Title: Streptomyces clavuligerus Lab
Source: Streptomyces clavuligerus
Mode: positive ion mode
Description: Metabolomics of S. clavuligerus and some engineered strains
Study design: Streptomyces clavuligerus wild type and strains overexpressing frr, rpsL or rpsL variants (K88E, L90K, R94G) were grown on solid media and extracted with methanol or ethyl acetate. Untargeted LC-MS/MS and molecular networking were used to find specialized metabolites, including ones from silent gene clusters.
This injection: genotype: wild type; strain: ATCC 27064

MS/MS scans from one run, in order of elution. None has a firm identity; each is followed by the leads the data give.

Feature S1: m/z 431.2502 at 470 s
70.0658 373 C4H8N+
86.0970 999 C5H12N+
87.1002 251
110.0716 228 C5H8N3+
130.0652 156 C9H8N+
134.0965 468 C9H12N+
156.0767 197 C6H10N3O2+
159.0917 329 C10H11N2+
162.0913 328 C10H12NO+
170.0600 182 C11H8NO+
187.0867 147 C11H11N2O+
255.1492 181 C16H19N2O+
272.1757 468 C16H22N3O+
283.1276 243
What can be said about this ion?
[M+H]+ of C19H34N4O7; a weak lead is CCC(C)C(N)C(=O)NC(C)C(=O)NC(C(=O)NC(CCC(=O)O)C(=O)O)C(C)C or something close to it. A better scan would help confirm this. Estimated probability 0.51.

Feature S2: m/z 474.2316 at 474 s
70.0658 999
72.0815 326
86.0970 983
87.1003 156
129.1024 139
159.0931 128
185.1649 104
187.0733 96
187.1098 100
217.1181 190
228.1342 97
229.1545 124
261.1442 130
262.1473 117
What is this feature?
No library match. Formula: undetermined. Fragments with one fitting formula: 129.1024 C6H13N2O+, 86.0970 C5H12N+. Commonly read as 86.0970 (leucine or isoleucine immonium), though other structures fit.

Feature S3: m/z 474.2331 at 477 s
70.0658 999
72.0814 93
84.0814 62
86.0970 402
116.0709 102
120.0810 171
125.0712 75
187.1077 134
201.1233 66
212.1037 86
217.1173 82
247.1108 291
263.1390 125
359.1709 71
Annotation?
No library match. Formula: undetermined. Fragments with one fitting formula: 125.0712 C6H9N2O+, 120.0810 C8H10N+, 116.0709 C5H10NO2+, 86.0970 C5H12N+. Commonly read as 120.0810 (phenylalanine immonium), 86.0970 (leucine or isoleucine immonium), though other structures fit.

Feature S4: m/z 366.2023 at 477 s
70.0659 709 C4H8N+
72.0815 999 C4H10N+
74.0608 408 C3H8NO+
84.0814 443 C5H10N+
86.0970 649 C5H12N+
120.0811 562 C8H10N+
121.0845 272
128.1071 360 C7H14NO+
166.0862 340 C9H12NO2+
173.1286 588 C8H17N2O2+
174.1322 458
201.1235 428 C9H17N2O3+
202.1268 422
268.1375 267
Which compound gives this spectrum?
[M+H]+ of C18H27N3O5; a weak lead is Thr-Val-Phe, CC(C)C(NC(=O)C(N)C(C)O)C(=O)NC(Cc1ccccc1)C(=O)O or something close to it. Estimated probability 0.52.

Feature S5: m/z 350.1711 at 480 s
70.0658 602 C4H8N+
72.0815 104 C4H10N+
84.0814 106 C5H10N+
86.0970 111 C5H12N+
87.0559 106 C3H7N2O+
116.0709 999 C5H10NO2+
120.0811 461 C8H10N+
144.0809 79 C10H10N+
162.0914 124 C10H12NO+
207.1129 537 C11H15N2O2+
207.1478 94
235.1073 86 C12H15N2O3+
238.1802 107 C14H24NO2+
281.2224 215
Which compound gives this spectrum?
Likely Ser-Phe-Pro, NC(CO)C(=O)NC(Cc1ccccc1)C(=O)N1CCCC1C(=O)O or a close isomer (C17H23N3O5, [M+H]+). Estimated probability 0.72.
Ranked candidates for C17H23N3O5 [M+H]+: Ser-Phe-Pro, NC(CO)C(=O)NC(Cc1ccccc1)C(=O)N1CCCC1C(=O)O: 0.72; not listed: 0.28

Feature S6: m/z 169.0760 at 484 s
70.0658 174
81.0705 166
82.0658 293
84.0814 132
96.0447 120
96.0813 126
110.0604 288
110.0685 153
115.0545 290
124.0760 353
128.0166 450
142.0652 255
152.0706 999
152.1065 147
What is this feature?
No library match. Formula: undetermined. Mass differences fit HCN to 142.0652. Fragments with one fitting formula: 142.0652 C10H8N+, 115.0545 C9H7+.

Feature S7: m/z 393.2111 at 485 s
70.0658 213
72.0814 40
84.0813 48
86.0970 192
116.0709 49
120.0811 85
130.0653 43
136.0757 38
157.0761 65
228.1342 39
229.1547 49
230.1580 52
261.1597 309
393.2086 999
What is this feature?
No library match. Formula: undetermined. Fragments with one fitting formula: 157.0761 C10H9N2+, 136.0757 C8H10NO+, 130.0653 C9H8N+, 120.0811 C8H10N+, 116.0709 C5H10NO2+, 86.0970 C5H12N+, 84.0813 C5H10N+. Commonly read as 120.0811 (phenylalanine immonium), 86.0970 (leucine or isoleucine immonium), 84.0813 (lysine or pipecolate immonium), though other structures fit.

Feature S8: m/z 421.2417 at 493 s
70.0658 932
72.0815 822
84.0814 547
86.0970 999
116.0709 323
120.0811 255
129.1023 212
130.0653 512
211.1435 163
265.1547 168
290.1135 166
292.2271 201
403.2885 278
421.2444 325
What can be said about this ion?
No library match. Formula: undetermined. Fragments with one fitting formula: 130.0653 C9H8N+, 129.1023 C6H13N2O+, 120.0811 C8H10N+, 116.0709 C5H10NO2+, 86.0970 C5H12N+, 84.0814 C5H10N+. Commonly read as 130.0653 (indole methylene), 120.0811 (phenylalanine immonium), 86.0970 (leucine or isoleucine immonium), though other structures fit.

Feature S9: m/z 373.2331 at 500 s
70.0658 451 C4H8N+
84.0814 999 C5H10N+
86.0970 786 C5H12N+
130.0863 200 C6H12NO2+
132.0809 337 C9H10N+
136.0620 210
159.0917 538 C10H11N2+
170.0601 304 C11H8NO+
188.0706 476 C11H10NO2+
205.0975 197 C11H13N2O2+
243.0872 507 C11H15O6+
252.1382 230
315.1703 385
339.1687 194
Best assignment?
Ion formula probably C18H33N2O6+. This spectrum alone may not be enough to confirm it. Estimated probability 0.62.

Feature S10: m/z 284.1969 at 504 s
70.0658 122 C4H8N+
72.0814 45 C4H10N+
84.0814 65 C5H10N+
85.0402 195 C3H5N2O+
86.0970 139 C5H12N+
100.0397 43 C4H6NO2+
113.0349 260 C4H5N2O2+
113.1076 164 C6H13N2+
116.0709 48 C5H10NO2+
141.1023 370 C7H13N2O+
168.1019 36
169.0970 486 C8H13N2O2+
211.1077 999 C10H15N2O3+ (loss of C4H11N)
268.1165 80
Annotation?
Ion formula probably C14H26N3O3+. This spectrum alone may not be enough to confirm it. Estimated probability 0.67.

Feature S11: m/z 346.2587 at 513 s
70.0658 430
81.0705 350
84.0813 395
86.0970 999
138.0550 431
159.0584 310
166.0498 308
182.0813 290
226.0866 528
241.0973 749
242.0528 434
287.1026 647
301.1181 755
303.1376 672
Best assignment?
Ion formula probably C18H36NO5+. A better scan would help confirm this. Some main peaks are unassigned, so the spectrum may be mixed.

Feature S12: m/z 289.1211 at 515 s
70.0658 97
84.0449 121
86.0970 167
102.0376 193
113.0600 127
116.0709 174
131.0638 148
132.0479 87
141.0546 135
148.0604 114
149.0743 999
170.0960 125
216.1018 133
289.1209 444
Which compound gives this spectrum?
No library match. Tentative formulas, best first: C12H21N2O4S+ (score 0.88, explains 71%). If right, neutral C12H20N2O4S, [M+H]+. Under C12H21N2O4S+: assigned ions: 149.0743 C5H13N2OS+, 148.0604 C5H10NO4+, 141.0546 C7H9O3+, 132.0479 C5H10NOS+, 131.0638 C5H11N2S+, 116.0709 C5H10NO2+, 113.0600 C6H9O2+, 102.0376 C4H8NS+, 86.0970 C5H12N+, 84.0449 C4H6NO+, 70.0658 C4H8N+.

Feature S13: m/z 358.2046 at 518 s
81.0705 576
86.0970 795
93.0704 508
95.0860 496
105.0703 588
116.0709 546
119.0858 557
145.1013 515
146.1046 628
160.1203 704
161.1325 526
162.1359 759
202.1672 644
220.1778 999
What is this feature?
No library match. Formula: undetermined. Fragments with one fitting formula: 161.1325 C12H17+, 145.1013 C11H13+, 119.0858 C9H11+, 116.0709 C5H10NO2+, 105.0703 C8H9+, 95.0860 C7H11+, 93.0704 C7H9+, 86.0970 C5H12N+. Commonly read as 86.0970 (leucine or isoleucine immonium), though other structures fit.

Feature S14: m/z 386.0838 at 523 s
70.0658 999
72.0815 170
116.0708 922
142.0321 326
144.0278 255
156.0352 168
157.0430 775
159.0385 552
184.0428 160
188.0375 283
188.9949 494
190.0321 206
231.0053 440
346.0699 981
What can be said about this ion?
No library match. Formula: undetermined. Fragments with one fitting formula: 116.0708 C5H10NO2+.

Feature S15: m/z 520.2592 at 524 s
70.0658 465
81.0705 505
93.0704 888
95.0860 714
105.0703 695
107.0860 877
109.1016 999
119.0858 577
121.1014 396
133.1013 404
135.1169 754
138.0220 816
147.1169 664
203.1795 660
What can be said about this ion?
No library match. Tentative formulas, best first: C33H34N3O3+ (score 0.40, explains 80%). Fragments with one fitting formula: 147.1169 C11H15+, 135.1169 C10H15+, 133.1013 C10H13+, 121.1014 C9H13+, 119.0858 C9H11+, 109.1016 C8H13+, 107.0860 C8H11+, 105.0703 C8H9+, 95.0860 C7H11+, 93.0704 C7H9+.

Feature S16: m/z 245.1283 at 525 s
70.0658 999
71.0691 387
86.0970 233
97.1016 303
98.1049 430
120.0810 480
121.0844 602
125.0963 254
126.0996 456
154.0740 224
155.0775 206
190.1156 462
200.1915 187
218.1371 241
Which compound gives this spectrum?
Ion formula probably C14H17N2O2+. Some main peaks are unassigned, so the spectrum may be mixed.

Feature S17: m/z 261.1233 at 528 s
97.1016 406 C7H13+
105.0703 177 C8H9+
120.0559 446
120.0810 283 C8H10N+
125.0963 392 C8H13O+
136.0506 773
160.0757 184 C10H10NO+
173.0710 196 C10H9N2O+ (loss of C4H8O2)
185.0710 751 C11H9N2O+ (loss of C3H8O2)
189.1125 309
203.0815 999 C11H11N2O2+ (loss of C3H6O)
221.0921 341 C11H13N2O3+ (loss of C3H4)
222.1101 185
227.1284 305
Identity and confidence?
Likely formula C14H16N2O3 ([M+H]+, ion C14H17N2O3+). Estimated probability 0.76.
Ranked candidates for C14H16N2O3 [M+H]+: CC(=O)CC(=O)NCCc1c[nH]c2ccc(O)cc12 (in silico): 0.07; N-acetyl-N-[2-(5-hydroxy-1H-indol-3-yl)ethyl]acetamide, CC(=O)N(CCc1c[nH]c2ccc(O)cc12)C(C)=O: 0.07; prop-2-enyl N-[2-(5-hydroxy-1H-indol-3-yl)ethyl]carbamate, C=CCOC(=O)NCCc1c[nH]c2ccc(O)cc12: 0.05; not listed: 0.81

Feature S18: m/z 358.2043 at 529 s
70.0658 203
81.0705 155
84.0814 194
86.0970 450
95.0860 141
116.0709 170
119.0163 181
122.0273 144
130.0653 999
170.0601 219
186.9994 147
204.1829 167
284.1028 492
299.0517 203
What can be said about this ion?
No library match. Formula: undetermined. Fragments with one fitting formula: 130.0653 C9H8N+, 116.0709 C5H10NO2+, 95.0860 C7H11+, 86.0970 C5H12N+. Commonly read as 130.0653 (indole methylene), 86.0970 (leucine or isoleucine immonium), though other structures fit.

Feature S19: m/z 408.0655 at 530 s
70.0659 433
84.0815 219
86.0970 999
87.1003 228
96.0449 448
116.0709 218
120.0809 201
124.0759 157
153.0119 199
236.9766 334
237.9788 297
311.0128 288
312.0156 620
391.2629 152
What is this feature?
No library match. Formula: undetermined. Fragments with one fitting formula: 124.0759 C7H10NO+, 120.0809 C8H10N+, 116.0709 C5H10NO2+, 96.0449 C5H6NO+. Commonly read as 120.0809 (phenylalanine immonium), though other structures fit.

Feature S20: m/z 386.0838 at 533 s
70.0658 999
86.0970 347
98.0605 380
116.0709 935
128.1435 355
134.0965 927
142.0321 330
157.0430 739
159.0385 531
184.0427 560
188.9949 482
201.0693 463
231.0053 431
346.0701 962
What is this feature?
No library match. Formula: undetermined. Fragments with one fitting formula: 134.0965 C9H12N+, 128.1435 C8H18N+, 116.0709 C5H10NO2+, 98.0605 C5H8NO+, 86.0970 C5H12N+. Commonly read as 86.0970 (leucine or isoleucine immonium), though other structures fit.

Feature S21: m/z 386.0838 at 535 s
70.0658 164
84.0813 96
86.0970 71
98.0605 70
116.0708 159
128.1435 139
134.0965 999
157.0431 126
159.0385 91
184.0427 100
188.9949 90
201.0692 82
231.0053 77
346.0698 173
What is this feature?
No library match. Tentative formulas, best first: C15H20N3O5S2+ (score 0.25, explains 71%). Fragments with one fitting formula: 134.0965 C9H12N+, 128.1435 C8H18N+, 116.0708 C5H10NO2+, 98.0605 C5H8NO+, 86.0970 C5H12N+, 84.0813 C5H10N+.

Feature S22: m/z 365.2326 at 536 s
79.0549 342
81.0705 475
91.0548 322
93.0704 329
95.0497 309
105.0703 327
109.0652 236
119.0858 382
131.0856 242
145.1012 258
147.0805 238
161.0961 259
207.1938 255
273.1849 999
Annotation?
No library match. Formula: undetermined. Fragments with one fitting formula: 145.1012 C11H13+, 131.0856 C10H11+, 119.0858 C9H11+, 109.0652 C7H9O+, 105.0703 C8H9+, 95.0497 C6H7O+, 93.0704 C7H9+, 91.0548 C7H7+. Commonly read as 91.0548 (benzyl or tropylium), though other structures fit.

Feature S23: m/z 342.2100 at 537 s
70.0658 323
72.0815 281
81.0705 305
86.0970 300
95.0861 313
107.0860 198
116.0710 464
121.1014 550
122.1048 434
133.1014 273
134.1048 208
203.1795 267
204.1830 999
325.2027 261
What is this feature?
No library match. Formula: undetermined. Fragments with one fitting formula: 133.1014 C10H13+, 121.1014 C9H13+, 116.0710 C5H10NO2+, 107.0860 C8H11+, 95.0861 C7H11+.

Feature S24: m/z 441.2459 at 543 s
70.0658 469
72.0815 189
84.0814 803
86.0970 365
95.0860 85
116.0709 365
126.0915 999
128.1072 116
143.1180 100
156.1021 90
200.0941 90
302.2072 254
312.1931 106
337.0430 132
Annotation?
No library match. Formula: undetermined. Fragments with one fitting formula: 156.1021 C8H14NO2+, 143.1180 C7H15N2O+, 128.1072 C7H14NO+, 126.0915 C7H12NO+, 116.0709 C5H10NO2+, 95.0860 C7H11+.

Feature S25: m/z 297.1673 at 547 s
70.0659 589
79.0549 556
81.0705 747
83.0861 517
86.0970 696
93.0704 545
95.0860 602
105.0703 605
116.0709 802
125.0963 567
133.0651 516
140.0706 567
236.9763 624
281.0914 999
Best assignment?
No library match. Formula: undetermined. Fragments with one fitting formula: 125.0963 C8H13O+, 116.0709 C5H10NO2+, 105.0703 C8H9+, 95.0860 C7H11+, 93.0704 C7H9+, 86.0970 C5H12N+, 83.0861 C6H11+. Commonly read as 86.0970 (leucine or isoleucine immonium), though other structures fit.

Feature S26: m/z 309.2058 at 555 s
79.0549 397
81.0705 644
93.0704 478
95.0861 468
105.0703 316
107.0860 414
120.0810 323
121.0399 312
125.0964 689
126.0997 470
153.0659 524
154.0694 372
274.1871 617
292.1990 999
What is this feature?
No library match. Formula: undetermined. Fragments with one fitting formula: 125.0964 C8H13O+, 120.0810 C8H10N+, 107.0860 C8H11+, 105.0703 C8H9+, 95.0861 C7H11+, 93.0704 C7H9+. Commonly read as 120.0810 (phenylalanine immonium), though other structures fit.

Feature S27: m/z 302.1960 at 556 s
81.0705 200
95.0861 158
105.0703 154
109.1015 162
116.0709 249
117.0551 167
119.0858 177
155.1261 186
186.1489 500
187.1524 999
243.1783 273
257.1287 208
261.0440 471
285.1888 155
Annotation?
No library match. Formula: undetermined. Fragments with one fitting formula: 117.0551 C5H9O3+, 116.0709 C5H10NO2+, 109.1015 C8H13+, 105.0703 C8H9+, 95.0861 C7H11+.

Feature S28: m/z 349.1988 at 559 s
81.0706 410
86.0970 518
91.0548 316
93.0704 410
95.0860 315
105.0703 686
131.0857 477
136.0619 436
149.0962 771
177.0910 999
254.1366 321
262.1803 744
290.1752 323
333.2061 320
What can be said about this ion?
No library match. Formula: undetermined. Fragments with one fitting formula: 149.0962 C10H13O+, 136.0619 C5H6N5+, 131.0857 C10H11+, 105.0703 C8H9+, 95.0860 C7H11+, 93.0704 C7H9+, 91.0548 C7H7+. Commonly read as 136.0619 (protonated adenine), 91.0548 (benzyl or tropylium), though other structures fit.

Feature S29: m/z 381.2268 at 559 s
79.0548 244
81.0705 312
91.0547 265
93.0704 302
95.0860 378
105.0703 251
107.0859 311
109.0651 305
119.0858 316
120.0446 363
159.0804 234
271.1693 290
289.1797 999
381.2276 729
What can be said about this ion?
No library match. Formula: undetermined. Fragments with one fitting formula: 119.0858 C9H11+, 109.0651 C7H9O+, 107.0859 C8H11+, 105.0703 C8H9+, 95.0860 C7H11+, 93.0704 C7H9+, 91.0547 C7H7+. Commonly read as 91.0547 (benzyl or tropylium), though other structures fit.
